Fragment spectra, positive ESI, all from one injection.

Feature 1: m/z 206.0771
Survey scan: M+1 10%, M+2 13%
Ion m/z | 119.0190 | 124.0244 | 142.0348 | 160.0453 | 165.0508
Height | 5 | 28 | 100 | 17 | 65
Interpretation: Reads as magnesium adduct ion (MgC8H12N3O2+). Confidence 0.76. Retention 9.2 min. Energy setting: 30.

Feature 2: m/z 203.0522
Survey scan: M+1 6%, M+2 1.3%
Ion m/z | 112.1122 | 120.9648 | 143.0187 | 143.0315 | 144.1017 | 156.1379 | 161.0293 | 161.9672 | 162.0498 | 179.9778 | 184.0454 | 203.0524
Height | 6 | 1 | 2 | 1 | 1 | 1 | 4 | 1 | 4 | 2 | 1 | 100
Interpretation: Ion formula probably C6H12NaO6+. Retention 9.2 min. Energy setting: 30.

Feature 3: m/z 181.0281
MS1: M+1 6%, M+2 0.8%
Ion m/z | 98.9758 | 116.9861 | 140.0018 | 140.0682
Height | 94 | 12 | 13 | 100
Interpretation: Reads as calcium adduct ion (CaC6H9N2O2+). This scan alone may not settle the call. Confidence 0.88. Retention 9.2 min. Energy setting: 30.

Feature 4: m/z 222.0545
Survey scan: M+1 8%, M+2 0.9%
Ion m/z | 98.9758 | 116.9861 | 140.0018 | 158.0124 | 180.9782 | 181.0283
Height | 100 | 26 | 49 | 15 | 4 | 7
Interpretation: Reads as calcium adduct ion (CaC8H12N3O2+). Confidence 0.70. Retention 9.2 min. Energy setting: 30.

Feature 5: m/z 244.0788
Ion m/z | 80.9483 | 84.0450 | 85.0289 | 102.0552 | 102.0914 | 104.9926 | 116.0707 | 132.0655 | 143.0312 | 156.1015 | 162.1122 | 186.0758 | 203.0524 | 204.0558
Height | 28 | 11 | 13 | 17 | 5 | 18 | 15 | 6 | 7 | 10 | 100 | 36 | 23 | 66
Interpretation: Ion formula probably C8H15NNaO6+. This ion alone may not settle the call. Some main peaks are unassigned, so the spectrum may be mixed. Retention 9.2 min. Energy setting: 30.

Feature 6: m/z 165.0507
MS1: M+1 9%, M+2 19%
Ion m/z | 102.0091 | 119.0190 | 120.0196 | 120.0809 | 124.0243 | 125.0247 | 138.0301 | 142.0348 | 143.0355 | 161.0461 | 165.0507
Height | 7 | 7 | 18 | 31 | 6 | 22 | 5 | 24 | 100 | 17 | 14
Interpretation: Reads as magnesium adduct ion (MgC6H9N2O2+). This scan alone may not settle the call. Confidence 0.92. Retention 9.2 min. Energy setting: 30.

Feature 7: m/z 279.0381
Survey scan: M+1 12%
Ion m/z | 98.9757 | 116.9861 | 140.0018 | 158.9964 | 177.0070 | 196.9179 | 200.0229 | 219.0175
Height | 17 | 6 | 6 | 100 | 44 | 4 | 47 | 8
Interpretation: Likely metal adduct ion. Confidence 0.91. Retention 9.2 min. Energy setting: 30.

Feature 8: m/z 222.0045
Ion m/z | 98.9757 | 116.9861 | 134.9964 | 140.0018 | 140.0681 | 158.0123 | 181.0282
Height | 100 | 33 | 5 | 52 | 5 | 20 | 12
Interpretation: Reads as calcium adduct ion (CaC5H10O7+). Confidence 0.91. The spectrum may be mixed. Retention 9.2 min. Energy setting: 30.

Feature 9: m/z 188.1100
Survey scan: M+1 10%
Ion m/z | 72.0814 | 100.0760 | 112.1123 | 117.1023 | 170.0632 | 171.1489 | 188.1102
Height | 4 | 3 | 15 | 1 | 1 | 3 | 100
annotation | C4H10N+ | C5H10NO+ loss of C4H8S | C7H14N+ loss of C2H4OS | - | - | - | precursor
Interpretation: Ion formula probably C9H18NOS+. Confidence 0.76. Retention 9.2 min. Energy setting: 30.

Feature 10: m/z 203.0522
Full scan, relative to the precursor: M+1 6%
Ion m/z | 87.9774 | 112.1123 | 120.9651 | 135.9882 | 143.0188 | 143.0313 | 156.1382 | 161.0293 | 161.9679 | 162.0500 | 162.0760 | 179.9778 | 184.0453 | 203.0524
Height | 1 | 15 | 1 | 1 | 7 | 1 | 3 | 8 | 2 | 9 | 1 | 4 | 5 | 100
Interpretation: Ion formula probably C6H12NaO6+. Retention 9.2 min. Energy setting: 30.

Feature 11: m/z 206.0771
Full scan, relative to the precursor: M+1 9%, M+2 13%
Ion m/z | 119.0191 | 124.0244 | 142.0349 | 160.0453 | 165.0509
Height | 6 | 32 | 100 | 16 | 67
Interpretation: Reads as magnesium adduct ion (MgC8H12N3O2+). Confidence 0.76. Retention 9.2 min. Energy setting: 30.

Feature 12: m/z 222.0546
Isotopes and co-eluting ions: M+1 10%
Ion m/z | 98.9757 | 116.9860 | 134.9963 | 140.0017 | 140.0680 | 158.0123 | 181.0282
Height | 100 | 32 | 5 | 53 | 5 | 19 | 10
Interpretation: Reads as calcium adduct ion (CaC8H12N3O2+). Confidence 0.70. Retention 9.2 min. Energy setting: 30.

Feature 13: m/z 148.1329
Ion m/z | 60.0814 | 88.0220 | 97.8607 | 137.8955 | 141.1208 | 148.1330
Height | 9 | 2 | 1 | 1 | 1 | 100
annotation | C3H10N+ loss of C4H8O2 | - | - | - | - | precursor
Interpretation: Ion C7H18NO2+, likely [M+H]+ of C7H17NO2; structure open. Confidence 0.87. Retention 9.3 min. Energy setting: 30.

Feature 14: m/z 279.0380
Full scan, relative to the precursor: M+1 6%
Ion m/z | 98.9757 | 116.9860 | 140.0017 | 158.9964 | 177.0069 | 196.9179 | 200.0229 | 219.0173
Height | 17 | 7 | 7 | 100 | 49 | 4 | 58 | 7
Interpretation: Likely metal adduct ion. Confidence 0.91. Retention 9.3 min. Energy setting: 30.

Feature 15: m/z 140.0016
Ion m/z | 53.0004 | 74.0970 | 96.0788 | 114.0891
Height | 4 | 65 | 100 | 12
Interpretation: Likely inorganic or metal-containing ion. This scan alone may not settle the call. Confidence 0.78. The spectrum may be mixed. Retention 9.3 min. Energy setting: 30.

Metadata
Sample origin: Mus musculus
MS platform: Thermo Q Exactive HF-X Orbitrap
This injection: method: HILIC positive mode; extract: acetonitrile/methanol/water 4/4/2; material: Liver; treatment: fed (control); genotype: wild type; chromatography: HILIC; Merck ZIC-HILIC (2.1x100 mm, 3.5 μm)
Study: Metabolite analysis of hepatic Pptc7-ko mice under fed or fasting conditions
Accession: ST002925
